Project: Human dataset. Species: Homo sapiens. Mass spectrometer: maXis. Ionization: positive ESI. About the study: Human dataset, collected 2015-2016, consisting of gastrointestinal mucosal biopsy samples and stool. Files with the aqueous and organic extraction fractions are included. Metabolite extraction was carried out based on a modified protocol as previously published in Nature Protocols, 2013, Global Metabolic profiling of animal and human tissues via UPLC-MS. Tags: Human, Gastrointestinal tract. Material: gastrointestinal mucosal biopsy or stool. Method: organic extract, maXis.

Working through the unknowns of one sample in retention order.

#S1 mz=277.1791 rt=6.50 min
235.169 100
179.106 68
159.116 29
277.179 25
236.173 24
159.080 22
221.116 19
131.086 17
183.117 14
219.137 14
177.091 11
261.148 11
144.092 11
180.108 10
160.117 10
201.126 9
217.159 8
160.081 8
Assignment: Likely formula C17H24O3 ([M+H]+, ion C17H25O3+). (p = 0.82).
Annotated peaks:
m/z 131.086 C10H11+ (C7H14O3 lost)
m/z 159.080 C11H11O+ (C6H14O2 lost)
m/z 159.116 C12H15+ (C5H10O3 lost)
m/z 177.091 C11H13O2+ (C6H12O lost)
m/z 179.106 C11H15O2+ (C6H10O lost)
m/z 183.117 C14H15+ (C3H10O3 lost)
m/z 201.126 C14H17O+ (C3H8O2 lost)
m/z 217.159 C15H21O+ (C2H4O2 lost)
m/z 219.137 C14H19O2+ (C3H6O lost)
m/z 221.116 C13H17O3+ (C4H8 lost)
m/z 235.169 C15H23O2+ (C2H2O lost)
m/z 261.148 C16H21O3+ (CH4 lost)
m/z 277.179 precursor

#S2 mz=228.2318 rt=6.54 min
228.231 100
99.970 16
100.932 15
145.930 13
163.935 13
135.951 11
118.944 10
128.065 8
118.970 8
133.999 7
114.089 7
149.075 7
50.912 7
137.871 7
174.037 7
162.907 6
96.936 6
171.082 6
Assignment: Best ion formula, uncertain: C14H30NO+.

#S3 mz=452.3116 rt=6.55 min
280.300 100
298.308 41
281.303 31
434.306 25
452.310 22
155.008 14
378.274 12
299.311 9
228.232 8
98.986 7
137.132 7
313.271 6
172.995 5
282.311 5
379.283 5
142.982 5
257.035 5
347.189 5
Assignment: Probably LPE O-17:1, C22H46NO6P, as [M+H]+. (p = 0.78).
Annotated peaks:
m/z 137.132 C10H17+
m/z 228.232 C14H30NO+
m/z 280.300 C19H38N+ (C3H9O6P lost)
m/z 298.308 C19H40NO+ (C3H7O5P lost)
m/z 313.271 C19H37O3+ (C3H10NO3P lost)
m/z 378.274 C19H41NO4P+ (C3H6O2 lost)
m/z 452.310 precursor

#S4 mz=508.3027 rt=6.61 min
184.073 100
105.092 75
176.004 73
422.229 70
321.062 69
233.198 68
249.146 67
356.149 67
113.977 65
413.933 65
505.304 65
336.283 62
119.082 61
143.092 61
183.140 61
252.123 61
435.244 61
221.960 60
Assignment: Best ion formula, uncertain: C24H47NO8P+. This scan alone may not settle the call.

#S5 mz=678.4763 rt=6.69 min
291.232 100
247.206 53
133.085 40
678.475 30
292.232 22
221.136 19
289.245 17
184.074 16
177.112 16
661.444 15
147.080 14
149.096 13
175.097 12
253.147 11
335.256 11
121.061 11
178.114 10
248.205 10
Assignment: Likely formula C35H64O11 ([M+NH4]+, ion C35H68NO11+). (p = 0.72).
Chance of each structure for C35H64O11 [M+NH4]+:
CCCCCCCCCc1ccc(OCCOCCOCCOCCOCCOCCOCCOCCOCCOCCO)cc1 (0.26)
CCCCCCC(C)(C)c1ccc(OCCOCCOCCOCCOCCOCCOCCOCCOCCOCCO)cc1 (0.16)
CC(C)CC(C)CC(C)c1ccc(OCCOCCOCCOCCOCCOCCOCCOCCOCCOCCO)cc1 (0.04)
something else (0.54)
Annotated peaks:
m/z 133.085 C6H13O3+
m/z 147.080 C10H11O+
m/z 149.096 C10H13O+
m/z 175.097 C8H15O4+
m/z 177.112 C8H17O4+
m/z 184.074 C12H10NO+
m/z 221.136 C10H21O5+
m/z 247.206 C17H27O+
m/z 291.232 C19H31O2+
m/z 335.256 C21H35O3+
m/z 678.475 precursor

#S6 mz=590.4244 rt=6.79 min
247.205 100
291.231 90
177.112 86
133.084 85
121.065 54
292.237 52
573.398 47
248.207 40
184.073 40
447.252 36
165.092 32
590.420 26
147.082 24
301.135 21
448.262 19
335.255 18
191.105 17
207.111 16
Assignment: Losses from the precursor: NH3 to 573.398. Formula: undetermined. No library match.

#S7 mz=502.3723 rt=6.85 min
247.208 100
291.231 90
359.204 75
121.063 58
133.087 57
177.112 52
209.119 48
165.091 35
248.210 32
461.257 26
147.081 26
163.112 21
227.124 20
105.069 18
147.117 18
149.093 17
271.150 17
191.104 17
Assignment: Best ion formula, uncertain: C27H52NO7+.

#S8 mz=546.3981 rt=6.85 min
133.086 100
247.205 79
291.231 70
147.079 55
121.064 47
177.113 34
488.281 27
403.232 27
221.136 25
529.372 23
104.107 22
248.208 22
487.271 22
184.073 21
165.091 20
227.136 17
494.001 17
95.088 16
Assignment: Best ion formula, uncertain: C29H56NO8+. Class: Phenol ethers. (p = 0.72).
Annotated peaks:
m/z 121.064 C8H9O+
m/z 147.079 C10H11O+
m/z 165.091 C10H13O2+
m/z 247.205 C17H27O+
m/z 291.231 C19H31O2+
m/z 403.232 C20H35O8+ (C9H21N lost)
m/z 529.372 C29H53O8+ (NH3 lost)

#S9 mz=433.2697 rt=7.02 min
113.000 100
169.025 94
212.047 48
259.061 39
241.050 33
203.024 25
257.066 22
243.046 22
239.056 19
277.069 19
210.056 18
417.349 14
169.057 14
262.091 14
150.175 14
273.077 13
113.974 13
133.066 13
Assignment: Best ion formula, uncertain: C22H42O6P+. This scan alone may not settle the call. Some main peaks are unassigned, so the spectrum may be mixed.

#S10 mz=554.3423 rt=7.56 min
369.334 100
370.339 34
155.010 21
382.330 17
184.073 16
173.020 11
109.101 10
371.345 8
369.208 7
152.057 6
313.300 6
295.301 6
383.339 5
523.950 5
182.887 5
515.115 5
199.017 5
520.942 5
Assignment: Probably LPS 20:0, C26H52NO9P, as [M+H]+. (p = 0.71).
Annotated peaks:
m/z 109.101 C8H13+
m/z 155.010 C3H8O5P+
m/z 173.020 C3H10O6P+
m/z 184.073 C5H15NO4P+
m/z 295.301 C20H39O+
m/z 369.334 C23H45O3+ (C3H8NO6P lost)
m/z 382.330 C23H44NO3+ (C3H9O6P lost)

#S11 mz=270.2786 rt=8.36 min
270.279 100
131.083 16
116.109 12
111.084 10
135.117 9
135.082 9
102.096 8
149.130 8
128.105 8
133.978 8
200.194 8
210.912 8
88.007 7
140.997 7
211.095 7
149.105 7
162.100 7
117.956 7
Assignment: Ion formula C17H36NO+; adduct and structure open. This scan alone may not settle the call.

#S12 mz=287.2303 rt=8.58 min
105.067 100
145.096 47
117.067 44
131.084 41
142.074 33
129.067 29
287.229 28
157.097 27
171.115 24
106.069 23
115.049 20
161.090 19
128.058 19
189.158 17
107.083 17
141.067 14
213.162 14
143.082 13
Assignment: Fragments with one fitting formula: 115.049 C4H7N2O2+. Formula: undetermined. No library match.

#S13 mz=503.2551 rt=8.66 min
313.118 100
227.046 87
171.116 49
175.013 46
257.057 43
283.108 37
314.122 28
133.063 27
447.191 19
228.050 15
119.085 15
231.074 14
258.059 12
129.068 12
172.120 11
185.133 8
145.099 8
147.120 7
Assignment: Best ion formula, uncertain: C28H40O6P+. (p = 0.52).
Annotated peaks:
m/z 119.085 C9H11+
m/z 129.068 C10H9+
m/z 133.063 C9H9O+
m/z 171.116 C13H15+
m/z 185.133 C14H17+
m/z 227.046 C10H12O4P+
m/z 283.108 C14H20O4P+
m/z 313.118 C15H22O5P+ (C13H18O lost)
m/z 447.191 C24H32O6P+ (C4H8 lost)

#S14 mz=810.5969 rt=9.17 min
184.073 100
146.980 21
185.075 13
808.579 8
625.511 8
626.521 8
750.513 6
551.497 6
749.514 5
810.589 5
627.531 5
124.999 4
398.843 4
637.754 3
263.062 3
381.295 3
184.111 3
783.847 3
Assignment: Likely formula C46H84NO8P ([M+H]+, ion C46H85NO8P+). Class: Glycerophospholipids. (p = 0.89).
Annotated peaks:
m/z 124.999 C2H6O4P+
m/z 184.073 C5H15NO4P+
m/z 625.511 C34H74O7P+ (C12H11NO lost)
m/z 626.521 C37H73NO4P+ (C9H12O4 lost)
m/z 627.531 C41H71O4+ (C5H14NO4P lost)
m/z 810.589 precursor

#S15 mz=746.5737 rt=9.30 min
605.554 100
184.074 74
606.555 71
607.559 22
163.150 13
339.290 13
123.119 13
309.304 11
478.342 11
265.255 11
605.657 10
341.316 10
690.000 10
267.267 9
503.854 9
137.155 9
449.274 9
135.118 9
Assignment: Best ion formula, uncertain: C41H81NO8P+. Class: Glycerophospholipids. (p = 0.76).
Annotated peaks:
m/z 267.267 C18H35O+
m/z 605.554 C39H73O4+ (C2H8NO4P lost)
m/z 606.555 C35H77NO4P+ (C6H4O4 lost)

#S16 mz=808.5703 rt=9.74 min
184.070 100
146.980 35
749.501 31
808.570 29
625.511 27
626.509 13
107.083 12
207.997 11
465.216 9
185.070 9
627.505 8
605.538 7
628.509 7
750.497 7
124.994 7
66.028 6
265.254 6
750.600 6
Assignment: Likely formula C42H82NO11P ([M+H]+, ion C42H83NO11P+).

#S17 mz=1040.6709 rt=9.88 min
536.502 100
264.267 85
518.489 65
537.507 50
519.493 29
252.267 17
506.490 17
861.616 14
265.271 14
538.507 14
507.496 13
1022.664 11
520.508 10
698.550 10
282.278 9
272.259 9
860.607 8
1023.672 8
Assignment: Best ion formula, uncertain: C52H98NO19+. (p = 0.59).
Annotated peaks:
m/z 252.267 C17H34N+
m/z 264.267 C18H34N+
m/z 272.259 C16H34NO2+
m/z 282.278 C18H36NO+
m/z 506.490 C33H64NO2+
m/z 518.489 C34H64NO2+
m/z 698.550 C40H76NO8+
m/z 860.607 C46H86NO13+ (C6H12O6 lost)
m/z 861.616 C43H89O16+ (C9H9NO3 lost)
m/z 1022.664 C52H96NO18+ (H2O lost)

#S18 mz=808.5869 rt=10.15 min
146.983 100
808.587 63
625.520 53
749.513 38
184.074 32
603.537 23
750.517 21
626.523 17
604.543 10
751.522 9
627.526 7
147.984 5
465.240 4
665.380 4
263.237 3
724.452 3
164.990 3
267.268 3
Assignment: Ion formula C44H84NNaO8P+; adduct and structure open. Class: Glycerophospholipids. (p = 0.95).
Annotated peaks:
m/z 465.240 C23H39NaO6P+
m/z 749.513 C41H75NaO8P+ (C3H9N lost)
m/z 808.587 precursor

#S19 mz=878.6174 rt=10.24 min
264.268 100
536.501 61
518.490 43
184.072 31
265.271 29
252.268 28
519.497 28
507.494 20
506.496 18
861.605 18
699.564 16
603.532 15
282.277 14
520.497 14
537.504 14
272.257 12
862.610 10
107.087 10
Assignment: Formula: undetermined. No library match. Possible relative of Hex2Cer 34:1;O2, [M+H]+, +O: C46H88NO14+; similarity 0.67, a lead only.

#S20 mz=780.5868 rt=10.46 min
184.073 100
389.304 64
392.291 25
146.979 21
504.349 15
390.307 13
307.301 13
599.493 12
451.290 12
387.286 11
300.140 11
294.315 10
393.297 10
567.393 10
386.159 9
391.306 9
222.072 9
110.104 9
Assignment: Best ion formula, uncertain: C45H83NO7P+.
Annotated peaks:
m/z 184.073 C5H15NO4P+
m/z 294.315 C20H40N+
m/z 307.301 C21H39O+
m/z 387.286 C25H39O3+
m/z 389.304 C25H41O3+

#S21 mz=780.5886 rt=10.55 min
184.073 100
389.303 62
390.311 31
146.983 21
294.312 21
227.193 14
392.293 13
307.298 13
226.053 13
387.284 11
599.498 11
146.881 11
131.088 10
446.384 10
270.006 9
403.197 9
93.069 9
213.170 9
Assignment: Best ion formula, uncertain: C45H83NO7P+. Class: Glycerophospholipids. (p = 0.79).
Annotated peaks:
m/z 93.069 C7H9+
m/z 146.983 C4H4O4P+
m/z 184.073 C5H15NO4P+
m/z 294.312 C20H40N+
m/z 307.298 C21H39O+
m/z 389.303 C25H41O3+
m/z 390.311 C21H45NO3P+

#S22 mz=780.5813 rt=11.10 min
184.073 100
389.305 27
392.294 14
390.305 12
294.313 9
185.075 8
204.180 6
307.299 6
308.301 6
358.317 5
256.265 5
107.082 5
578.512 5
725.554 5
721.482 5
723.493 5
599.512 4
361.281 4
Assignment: Best ion formula, uncertain: C45H83NO7P+. This scan alone may not settle the call. (p = 0.81).
Annotated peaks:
m/z 184.073 C5H15NO4P+
m/z 256.265 C16H34NO+
m/z 294.313 C20H40N+
m/z 307.299 C21H39O+
m/z 389.305 C25H41O3+
m/z 578.512 C36H68NO4+

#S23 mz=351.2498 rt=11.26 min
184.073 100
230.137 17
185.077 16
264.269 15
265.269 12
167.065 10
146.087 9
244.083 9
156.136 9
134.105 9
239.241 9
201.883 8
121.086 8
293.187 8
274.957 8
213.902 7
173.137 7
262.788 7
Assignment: Fragments with one fitting formula: 121.086 C5H13O3+. Formula: undetermined. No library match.

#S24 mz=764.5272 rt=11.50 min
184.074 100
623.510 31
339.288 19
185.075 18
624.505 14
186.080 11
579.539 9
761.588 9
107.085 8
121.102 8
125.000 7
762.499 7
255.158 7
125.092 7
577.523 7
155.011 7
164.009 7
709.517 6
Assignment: Best ion formula, uncertain: C43H75NO8P+. Class: Glycerophospholipids. This scan alone may not settle the call. (p = 0.85).
Annotated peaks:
m/z 107.085 C8H11+
m/z 125.000 C2H6O4P+
m/z 164.009 C4H7NO4P+
m/z 255.158 C14H23O4+
m/z 339.288 C21H39O3+
m/z 624.505 C37H71NO4P+ (C6H4O4 lost)
m/z 709.517 C41H74O7P+ (C2HNO lost)

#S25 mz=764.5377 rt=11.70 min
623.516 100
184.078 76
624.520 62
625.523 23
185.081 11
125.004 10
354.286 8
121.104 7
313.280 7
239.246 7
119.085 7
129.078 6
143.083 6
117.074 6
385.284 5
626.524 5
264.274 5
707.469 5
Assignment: Best ion formula, uncertain: C40H79NO10P+. This scan alone may not settle the call. (p = 0.53).
Annotated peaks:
m/z 119.085 C9H11+
m/z 385.284 C22H42O3P+
m/z 623.516 C38H72O4P+ (C2H7NO6 lost)
m/z 624.520 C37H70NO6+ (C3H9O4P lost)
